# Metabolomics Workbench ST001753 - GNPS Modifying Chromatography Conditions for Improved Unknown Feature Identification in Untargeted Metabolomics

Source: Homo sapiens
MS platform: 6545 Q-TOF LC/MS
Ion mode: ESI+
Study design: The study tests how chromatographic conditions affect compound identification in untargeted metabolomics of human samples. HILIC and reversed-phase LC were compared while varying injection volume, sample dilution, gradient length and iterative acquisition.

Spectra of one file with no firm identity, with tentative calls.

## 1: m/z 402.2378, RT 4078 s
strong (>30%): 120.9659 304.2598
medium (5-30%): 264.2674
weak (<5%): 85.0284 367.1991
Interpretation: Ion formula C18H38NNaO5P+; adduct and structure open. Much of the strong signal is not assigned to this ion.

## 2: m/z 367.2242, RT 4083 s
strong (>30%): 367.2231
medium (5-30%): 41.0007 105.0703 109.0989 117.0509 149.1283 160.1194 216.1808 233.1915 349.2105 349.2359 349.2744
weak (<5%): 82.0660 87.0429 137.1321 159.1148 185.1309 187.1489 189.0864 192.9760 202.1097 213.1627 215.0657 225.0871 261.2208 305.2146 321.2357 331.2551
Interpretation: By mass alone: 105.0703 C8H9+, 87.0429 C4H7O2+, 82.0660 C5H8N+, 41.0007 C2HO+.

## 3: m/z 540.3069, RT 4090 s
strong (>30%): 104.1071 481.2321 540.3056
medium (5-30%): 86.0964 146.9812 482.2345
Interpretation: C26H48NNaO7P+; most likely C26H48NO7P as [M+Na]+. No structure assigned. Likely class: Glycerophospholipids. Confidence 0.99.
Peaks: 540.3056: C26H48NNaO7P+ (precursor); 481.2321: C23H39NaO7P+ (C3H9N lost); 146.9812: C2H5NaO4P+; 104.1071: C5H14NO+; 86.0964: C5H12N+
